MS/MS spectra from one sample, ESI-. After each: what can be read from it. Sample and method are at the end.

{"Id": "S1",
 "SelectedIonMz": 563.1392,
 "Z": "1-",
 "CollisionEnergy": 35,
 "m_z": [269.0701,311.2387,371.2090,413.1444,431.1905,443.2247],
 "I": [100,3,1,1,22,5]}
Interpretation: Tentative composition C26H27O14-. Another ion of the same compound would help confirm this. Some main peaks are unassigned, so the spectrum may be mixed. The spectrum may be mixed. Observed at 3388 s.

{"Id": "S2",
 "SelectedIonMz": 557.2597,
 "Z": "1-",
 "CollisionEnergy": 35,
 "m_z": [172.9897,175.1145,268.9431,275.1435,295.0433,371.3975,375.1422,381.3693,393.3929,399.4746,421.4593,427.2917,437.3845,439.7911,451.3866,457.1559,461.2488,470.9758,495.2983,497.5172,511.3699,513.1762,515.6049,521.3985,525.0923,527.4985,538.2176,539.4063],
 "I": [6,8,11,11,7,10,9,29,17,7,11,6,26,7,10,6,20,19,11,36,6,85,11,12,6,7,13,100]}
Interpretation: Tentative composition C27H41O12-. Some main peaks are unassigned, so the spectrum may be mixed. Observed at 3422 s.

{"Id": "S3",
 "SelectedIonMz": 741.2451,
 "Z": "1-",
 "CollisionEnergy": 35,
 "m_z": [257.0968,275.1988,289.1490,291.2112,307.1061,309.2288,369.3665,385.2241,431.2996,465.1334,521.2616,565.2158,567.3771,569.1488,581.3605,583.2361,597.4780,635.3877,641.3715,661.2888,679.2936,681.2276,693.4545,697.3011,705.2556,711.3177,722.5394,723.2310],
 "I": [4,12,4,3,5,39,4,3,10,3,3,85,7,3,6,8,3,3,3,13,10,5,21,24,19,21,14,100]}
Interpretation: Tentative composition C30H45O21-. Observed at 3458 s.

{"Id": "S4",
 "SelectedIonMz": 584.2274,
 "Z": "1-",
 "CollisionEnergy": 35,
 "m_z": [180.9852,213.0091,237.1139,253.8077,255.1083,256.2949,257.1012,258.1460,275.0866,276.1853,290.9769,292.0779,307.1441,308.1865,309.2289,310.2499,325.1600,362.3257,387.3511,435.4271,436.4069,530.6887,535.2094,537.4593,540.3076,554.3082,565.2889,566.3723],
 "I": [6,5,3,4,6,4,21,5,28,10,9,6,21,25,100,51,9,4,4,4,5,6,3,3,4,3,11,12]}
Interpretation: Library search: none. Candidate ion formulas, none certain: C19H43N3O13PS- (score 0.19, explains 79%); C26H38N3O10S- (score 0.08, explains 73%). Observed at 3545 s.

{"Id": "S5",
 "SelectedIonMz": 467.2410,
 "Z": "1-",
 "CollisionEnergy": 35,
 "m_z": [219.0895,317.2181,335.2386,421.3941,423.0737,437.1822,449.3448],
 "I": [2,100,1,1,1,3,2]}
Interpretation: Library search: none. Candidate ion formulas, none certain: C22H36N4O5P- (score 0.23, explains 70%). Observed at 3547 s.

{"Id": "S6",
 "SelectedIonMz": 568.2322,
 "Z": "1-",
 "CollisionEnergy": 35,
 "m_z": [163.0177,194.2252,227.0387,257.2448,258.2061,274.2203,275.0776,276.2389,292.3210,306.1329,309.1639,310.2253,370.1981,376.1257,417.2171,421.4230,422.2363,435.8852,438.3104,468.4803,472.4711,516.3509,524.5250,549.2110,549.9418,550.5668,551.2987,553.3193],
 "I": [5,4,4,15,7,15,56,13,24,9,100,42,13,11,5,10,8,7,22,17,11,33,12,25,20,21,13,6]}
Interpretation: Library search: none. No formula scored well. Observed at 3570 s.

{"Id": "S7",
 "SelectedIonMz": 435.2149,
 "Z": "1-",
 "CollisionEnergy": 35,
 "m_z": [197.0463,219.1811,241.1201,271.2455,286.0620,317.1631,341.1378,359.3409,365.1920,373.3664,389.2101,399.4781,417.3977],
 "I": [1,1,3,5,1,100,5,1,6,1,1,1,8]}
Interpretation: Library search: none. Candidate ion formulas, none certain: C19H35N2O7S- (score 0.11, explains 71%). Observed at 3613 s.

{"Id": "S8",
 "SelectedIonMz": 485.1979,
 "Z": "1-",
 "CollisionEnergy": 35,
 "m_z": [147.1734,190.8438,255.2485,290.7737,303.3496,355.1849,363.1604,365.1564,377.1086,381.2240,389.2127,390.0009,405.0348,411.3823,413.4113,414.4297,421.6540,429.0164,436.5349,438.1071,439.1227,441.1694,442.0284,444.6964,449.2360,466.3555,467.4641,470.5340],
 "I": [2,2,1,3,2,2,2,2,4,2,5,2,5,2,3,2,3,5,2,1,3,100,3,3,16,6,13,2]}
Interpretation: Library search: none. Candidate ion formulas, none certain: C30H29O6- (score 0.22, explains 34%). Observed at 3705 s.

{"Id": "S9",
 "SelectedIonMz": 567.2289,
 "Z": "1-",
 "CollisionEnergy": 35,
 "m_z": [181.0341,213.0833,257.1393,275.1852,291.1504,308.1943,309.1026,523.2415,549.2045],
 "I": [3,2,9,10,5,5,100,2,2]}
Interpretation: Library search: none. Candidate ion formulas, none certain: C32H34F3N2O2S- (score 0.44, explains 95%). Observed at 3709 s.

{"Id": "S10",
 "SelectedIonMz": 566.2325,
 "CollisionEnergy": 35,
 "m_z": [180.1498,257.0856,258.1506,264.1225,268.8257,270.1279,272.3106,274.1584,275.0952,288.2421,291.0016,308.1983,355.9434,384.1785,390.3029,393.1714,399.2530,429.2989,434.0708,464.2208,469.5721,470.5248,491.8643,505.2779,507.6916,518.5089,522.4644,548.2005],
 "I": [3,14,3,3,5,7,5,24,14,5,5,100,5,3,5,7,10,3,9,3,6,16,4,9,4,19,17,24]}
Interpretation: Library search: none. Candidate ion formulas, none certain: C30H36N3O6S- (score 0.12, explains 57%). Observed at 3715 s.

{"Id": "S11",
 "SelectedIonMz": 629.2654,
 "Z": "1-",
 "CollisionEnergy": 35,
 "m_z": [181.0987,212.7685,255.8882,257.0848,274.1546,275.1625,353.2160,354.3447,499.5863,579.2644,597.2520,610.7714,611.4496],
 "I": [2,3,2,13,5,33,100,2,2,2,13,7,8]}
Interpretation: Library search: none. Candidate ion formulas, none certain: C39H37N2O6- (score 0.39, explains 71%). Observed at 3782 s.

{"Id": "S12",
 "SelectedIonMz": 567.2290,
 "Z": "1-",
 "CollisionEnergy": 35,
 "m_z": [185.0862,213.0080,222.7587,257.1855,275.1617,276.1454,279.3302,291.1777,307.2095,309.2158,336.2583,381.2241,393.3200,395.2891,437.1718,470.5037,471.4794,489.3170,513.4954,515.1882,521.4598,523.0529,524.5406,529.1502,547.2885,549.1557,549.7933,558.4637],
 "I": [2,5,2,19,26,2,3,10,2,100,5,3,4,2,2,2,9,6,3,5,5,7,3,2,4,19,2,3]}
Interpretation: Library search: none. Candidate ion formulas, none certain: C32H34F3N2O2S- (score 0.49, explains 54%). Observed at 3867 s.

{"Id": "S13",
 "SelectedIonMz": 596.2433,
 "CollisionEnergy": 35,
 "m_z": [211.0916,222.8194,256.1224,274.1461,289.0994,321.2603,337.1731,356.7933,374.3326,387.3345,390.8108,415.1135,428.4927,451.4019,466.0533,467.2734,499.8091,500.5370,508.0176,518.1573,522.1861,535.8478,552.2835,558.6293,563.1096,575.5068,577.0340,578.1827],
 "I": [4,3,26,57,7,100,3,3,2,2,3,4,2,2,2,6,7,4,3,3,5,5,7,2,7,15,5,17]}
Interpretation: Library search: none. Candidate ion formulas, none certain: C31H38N3O7S- (score 0.14, explains 50%). Observed at 3868 s.

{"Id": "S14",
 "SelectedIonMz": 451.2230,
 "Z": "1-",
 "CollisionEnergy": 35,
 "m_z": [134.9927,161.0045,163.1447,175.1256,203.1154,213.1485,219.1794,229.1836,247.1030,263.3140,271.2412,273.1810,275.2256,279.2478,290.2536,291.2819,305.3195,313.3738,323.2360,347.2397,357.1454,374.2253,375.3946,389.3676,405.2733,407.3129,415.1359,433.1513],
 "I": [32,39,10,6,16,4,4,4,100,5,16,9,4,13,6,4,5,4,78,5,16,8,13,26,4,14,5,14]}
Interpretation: Tentative composition C26H31N2O5-. Some main peaks are unassigned, so the spectrum may be mixed. The spectrum may be mixed. Observed at 3941 s.

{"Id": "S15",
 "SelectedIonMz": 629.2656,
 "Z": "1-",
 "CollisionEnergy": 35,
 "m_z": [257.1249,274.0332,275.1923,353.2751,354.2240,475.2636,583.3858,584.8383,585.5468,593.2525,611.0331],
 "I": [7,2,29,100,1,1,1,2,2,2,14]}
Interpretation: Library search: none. Candidate ion formulas, none certain: C30H47O10P2- (score 0.64, explains 76%). Top candidate: [M-H]- of C30H48O10P2. Observed at 3956 s.

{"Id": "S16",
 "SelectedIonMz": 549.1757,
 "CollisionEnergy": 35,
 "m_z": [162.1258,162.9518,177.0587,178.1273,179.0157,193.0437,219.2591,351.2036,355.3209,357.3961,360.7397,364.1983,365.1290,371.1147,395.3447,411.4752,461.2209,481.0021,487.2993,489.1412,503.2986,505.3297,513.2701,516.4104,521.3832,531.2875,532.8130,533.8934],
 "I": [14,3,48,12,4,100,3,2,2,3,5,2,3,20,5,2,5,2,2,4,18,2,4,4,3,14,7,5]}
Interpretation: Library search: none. Candidate ion formulas, none certain: C29H27F2N4O3S- (score 0.18, explains 54%). Observed at 3956 s.

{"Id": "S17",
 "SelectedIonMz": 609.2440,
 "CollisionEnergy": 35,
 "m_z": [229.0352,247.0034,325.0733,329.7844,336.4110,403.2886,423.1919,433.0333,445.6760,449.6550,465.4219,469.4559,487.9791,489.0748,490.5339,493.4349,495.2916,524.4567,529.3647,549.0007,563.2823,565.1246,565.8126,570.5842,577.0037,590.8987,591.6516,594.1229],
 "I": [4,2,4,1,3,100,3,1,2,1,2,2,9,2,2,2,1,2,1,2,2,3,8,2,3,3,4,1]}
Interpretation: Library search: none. Candidate ion formulas, none certain: C23H47O14P2- (score 0.24, explains 39%). Observed at 4026 s.

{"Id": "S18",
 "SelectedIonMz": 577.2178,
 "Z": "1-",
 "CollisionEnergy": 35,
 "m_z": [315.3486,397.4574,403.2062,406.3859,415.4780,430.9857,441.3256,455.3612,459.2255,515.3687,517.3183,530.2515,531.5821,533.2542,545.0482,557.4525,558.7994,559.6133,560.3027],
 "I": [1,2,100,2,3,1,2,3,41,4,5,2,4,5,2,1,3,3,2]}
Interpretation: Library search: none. Candidate ion formulas, none certain: C29H38O10P- (score 0.12, explains 41%); C31H33N2O9- (score 0.09, explains 38%). Observed at 4033 s.

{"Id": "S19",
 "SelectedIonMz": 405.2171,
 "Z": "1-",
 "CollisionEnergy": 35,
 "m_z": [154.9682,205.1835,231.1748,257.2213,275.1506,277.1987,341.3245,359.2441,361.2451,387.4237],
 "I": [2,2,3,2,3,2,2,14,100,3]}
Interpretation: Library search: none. Candidate ion formulas, none certain: C17H33N4O5S- (score 0.10, explains 77%). Observed at 4033 s.

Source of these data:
Listed for the study as a whole: Petroselinum crispum, blank sample
Acquired on: LTQ-FT (Thermo Fisher Scientific)
Run details: organism: Petroselinum crispum; cultivar: Paramount; treatment: cultivation shelf grown, 15N labeled; tissue: root
Dataset: LC-MS analysis of parsley
